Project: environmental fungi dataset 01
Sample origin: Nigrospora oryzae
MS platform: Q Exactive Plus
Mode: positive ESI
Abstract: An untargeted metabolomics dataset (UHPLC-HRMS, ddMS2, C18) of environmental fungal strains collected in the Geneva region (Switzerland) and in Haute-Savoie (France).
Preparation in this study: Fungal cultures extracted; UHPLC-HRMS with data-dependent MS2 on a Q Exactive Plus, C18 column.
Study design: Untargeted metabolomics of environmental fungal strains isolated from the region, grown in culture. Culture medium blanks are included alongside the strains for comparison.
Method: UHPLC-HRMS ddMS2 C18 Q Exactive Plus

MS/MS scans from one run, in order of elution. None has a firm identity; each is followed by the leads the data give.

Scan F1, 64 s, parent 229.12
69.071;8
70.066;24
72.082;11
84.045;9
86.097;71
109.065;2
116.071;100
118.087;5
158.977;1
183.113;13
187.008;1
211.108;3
Low-mass fragments fit 116.071 C5H10NO2+, 86.097 C5H12N+, 84.045 C4H6NO+. Commonly read as 86.097 (leucine or isoleucine immonium), though other structures fit. No confident formula. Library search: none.

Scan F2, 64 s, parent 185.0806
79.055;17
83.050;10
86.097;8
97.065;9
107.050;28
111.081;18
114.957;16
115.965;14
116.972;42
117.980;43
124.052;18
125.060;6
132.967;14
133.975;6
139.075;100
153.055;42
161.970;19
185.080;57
Low-mass fragments fit 153.055 C8H9O3+, 125.060 C7H9O2+, 111.081 C7H11O+, 107.050 C7H7O+, 97.065 C6H9O+, 83.050 C5H7O+. No confident formula. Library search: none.

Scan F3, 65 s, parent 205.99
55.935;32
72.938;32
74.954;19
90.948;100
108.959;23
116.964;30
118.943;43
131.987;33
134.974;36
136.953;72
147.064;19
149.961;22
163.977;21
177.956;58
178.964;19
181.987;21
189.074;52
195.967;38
Reads as inorganic or metal-containing ion. Estimated probability 0.80.

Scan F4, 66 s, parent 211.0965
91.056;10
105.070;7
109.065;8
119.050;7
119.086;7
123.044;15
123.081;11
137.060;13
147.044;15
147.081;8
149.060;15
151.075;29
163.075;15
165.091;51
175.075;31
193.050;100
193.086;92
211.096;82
Low-mass fragments fit 123.081 C8H11O+, 123.044 C7H7O2+, 119.086 C9H11+, 109.065 C7H9O+, 105.070 C8H9+. No confident formula. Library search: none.

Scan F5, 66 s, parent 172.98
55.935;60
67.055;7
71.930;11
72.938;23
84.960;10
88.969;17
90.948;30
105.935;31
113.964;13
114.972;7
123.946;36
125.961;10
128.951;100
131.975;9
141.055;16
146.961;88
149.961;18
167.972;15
Reads as inorganic or metal-containing ion. Estimated probability 0.80.

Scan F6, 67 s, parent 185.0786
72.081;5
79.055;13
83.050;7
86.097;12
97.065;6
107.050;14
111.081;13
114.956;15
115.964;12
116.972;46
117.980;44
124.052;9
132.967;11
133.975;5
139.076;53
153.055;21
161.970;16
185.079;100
No confident formula. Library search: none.

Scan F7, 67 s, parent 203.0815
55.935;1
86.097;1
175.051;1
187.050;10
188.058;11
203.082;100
No confident formula. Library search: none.

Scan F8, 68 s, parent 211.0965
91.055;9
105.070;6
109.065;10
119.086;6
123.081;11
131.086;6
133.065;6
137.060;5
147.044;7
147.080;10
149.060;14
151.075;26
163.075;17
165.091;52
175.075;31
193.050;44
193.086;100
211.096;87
Low-mass fragments fit 147.080 C10H11O+, 133.065 C9H9O+, 131.086 C10H11+, 123.081 C8H11O+, 119.086 C9H11+, 109.065 C7H9O+, 105.070 C8H9+, 91.055 C7H7+. No confident formula. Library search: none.

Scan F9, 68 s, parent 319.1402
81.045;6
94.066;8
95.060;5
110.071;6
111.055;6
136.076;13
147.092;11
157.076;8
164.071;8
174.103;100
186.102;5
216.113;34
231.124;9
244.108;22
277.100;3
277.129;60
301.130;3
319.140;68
Low-mass fragments fit 174.103 C10H12N3+, 147.092 C9H11N2+, 136.076 C8H10NO+, 111.055 C5H7N2O+, 110.071 C5H8N3+, 95.060 C5H7N2+, 94.066 C6H8N+, 81.045 C4H5N2+. No confident formula. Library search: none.

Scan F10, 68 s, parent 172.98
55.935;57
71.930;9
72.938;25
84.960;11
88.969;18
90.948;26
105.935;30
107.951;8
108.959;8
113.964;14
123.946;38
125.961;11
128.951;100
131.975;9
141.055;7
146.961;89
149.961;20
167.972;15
Reads as inorganic or metal-containing ion. Estimated probability 0.80.

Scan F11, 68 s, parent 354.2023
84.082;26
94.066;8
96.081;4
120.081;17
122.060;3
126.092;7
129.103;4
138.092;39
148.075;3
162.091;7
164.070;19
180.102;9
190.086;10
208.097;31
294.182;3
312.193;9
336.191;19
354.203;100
Low-mass fragments fit 162.091 C10H12NO+, 138.092 C8H12NO+, 129.103 C6H13N2O+, 126.092 C7H12NO+, 122.060 C7H8NO+, 120.081 C8H10N+, 96.081 C6H10N+, 94.066 C6H8N+. Commonly read as 120.081 (phenylalanine immonium), though other structures fit. No confident formula. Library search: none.

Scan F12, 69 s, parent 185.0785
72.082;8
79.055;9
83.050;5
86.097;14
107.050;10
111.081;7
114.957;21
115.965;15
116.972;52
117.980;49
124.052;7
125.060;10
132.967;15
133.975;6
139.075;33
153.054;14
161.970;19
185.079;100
No confident formula. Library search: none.

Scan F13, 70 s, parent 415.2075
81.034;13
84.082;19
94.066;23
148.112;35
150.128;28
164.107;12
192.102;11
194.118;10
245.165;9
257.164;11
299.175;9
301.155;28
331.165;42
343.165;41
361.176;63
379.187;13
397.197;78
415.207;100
Low-mass fragments fit 150.128 C10H16N+, 94.066 C6H8N+, 81.034 C5H5O+. No confident formula. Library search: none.

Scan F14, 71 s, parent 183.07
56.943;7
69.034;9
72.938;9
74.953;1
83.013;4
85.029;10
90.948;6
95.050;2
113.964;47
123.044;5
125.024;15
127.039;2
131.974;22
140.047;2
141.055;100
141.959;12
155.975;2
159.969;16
No confident formula. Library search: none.

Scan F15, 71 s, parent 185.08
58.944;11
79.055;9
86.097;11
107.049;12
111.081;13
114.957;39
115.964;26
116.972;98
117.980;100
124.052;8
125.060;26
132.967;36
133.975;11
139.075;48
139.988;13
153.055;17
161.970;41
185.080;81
Low-mass fragments fit 153.055 C8H9O3+, 125.060 C7H9O2+, 111.081 C7H11O+, 107.049 C7H7O+. No confident formula. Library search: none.

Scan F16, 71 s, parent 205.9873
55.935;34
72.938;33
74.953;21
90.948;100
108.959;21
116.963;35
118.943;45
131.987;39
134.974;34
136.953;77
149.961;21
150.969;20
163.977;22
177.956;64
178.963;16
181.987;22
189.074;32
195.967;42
Reads as inorganic or metal-containing ion. Estimated probability 0.80.

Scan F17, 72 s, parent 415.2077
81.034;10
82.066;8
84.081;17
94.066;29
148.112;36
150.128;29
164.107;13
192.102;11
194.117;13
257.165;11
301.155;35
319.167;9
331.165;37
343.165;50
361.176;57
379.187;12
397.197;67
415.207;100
Low-mass fragments fit 164.107 C10H14NO+, 150.128 C10H16N+, 148.112 C10H14N+, 94.066 C6H8N+, 82.066 C5H8N+, 81.034 C5H5O+. No confident formula. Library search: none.

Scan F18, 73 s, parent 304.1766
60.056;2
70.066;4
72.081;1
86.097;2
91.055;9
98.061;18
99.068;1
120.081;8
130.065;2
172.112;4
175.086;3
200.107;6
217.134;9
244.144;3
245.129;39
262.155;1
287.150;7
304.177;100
Low-mass fragments fit 172.112 C12H14N+, 130.065 C9H8N+, 98.061 C5H8NO+, 91.055 C7H7+. Commonly read as 91.055 (benzyl or tropylium), though other structures fit. No confident formula. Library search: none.

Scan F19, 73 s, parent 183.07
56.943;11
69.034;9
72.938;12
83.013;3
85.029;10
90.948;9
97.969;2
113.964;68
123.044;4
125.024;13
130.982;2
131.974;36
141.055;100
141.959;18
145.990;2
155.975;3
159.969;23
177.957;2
No confident formula. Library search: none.

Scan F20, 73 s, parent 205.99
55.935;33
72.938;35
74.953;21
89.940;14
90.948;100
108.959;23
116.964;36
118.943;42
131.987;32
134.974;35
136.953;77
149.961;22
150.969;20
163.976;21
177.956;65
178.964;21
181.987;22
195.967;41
Reads as inorganic or metal-containing ion. Estimated probability 0.80.

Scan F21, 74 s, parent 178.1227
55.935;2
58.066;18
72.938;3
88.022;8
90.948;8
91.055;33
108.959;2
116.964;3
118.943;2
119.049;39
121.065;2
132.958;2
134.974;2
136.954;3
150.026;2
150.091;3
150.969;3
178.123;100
Low-mass fragments fit 150.091 C9H12NO+, 121.065 C8H9O+, 91.055 C7H7+. Commonly read as 91.055 (benzyl or tropylium), though other structures fit. No confident formula. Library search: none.

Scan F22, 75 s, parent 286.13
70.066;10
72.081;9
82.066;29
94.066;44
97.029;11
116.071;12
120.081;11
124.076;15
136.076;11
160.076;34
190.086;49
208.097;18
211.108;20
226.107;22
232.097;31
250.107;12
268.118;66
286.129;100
Low-mass fragments fit 136.076 C8H10NO+, 124.076 C7H10NO+, 120.081 C8H10N+, 116.071 C5H10NO2+, 97.029 C5H5O2+, 94.066 C6H8N+, 72.081 C4H10N+, 70.066 C4H8N+. Commonly read as 136.076 (tyrosine immonium), 120.081 (phenylalanine immonium), 70.066 (proline immonium), though other structures fit. No confident formula. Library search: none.

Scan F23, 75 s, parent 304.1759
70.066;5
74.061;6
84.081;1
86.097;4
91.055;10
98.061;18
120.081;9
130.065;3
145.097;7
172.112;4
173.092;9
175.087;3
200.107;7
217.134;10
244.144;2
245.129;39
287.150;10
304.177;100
Low-mass fragments fit 145.097 C6H13N2O2+, 98.061 C5H8NO+, 91.055 C7H7+, 86.097 C5H12N+. Commonly read as 91.055 (benzyl or tropylium), though other structures fit. No confident formula. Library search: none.

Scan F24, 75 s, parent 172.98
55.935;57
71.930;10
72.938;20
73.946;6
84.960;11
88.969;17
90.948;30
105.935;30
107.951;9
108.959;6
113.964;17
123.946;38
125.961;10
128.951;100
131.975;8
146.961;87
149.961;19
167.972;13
Reads as inorganic or metal-containing ion. Estimated probability 0.80.

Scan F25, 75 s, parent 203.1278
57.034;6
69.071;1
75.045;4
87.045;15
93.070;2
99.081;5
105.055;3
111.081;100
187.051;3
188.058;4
Low-mass fragments fit 111.081 C7H11O+, 99.081 C6H11O+, 87.045 C4H7O2+. No confident formula. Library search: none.
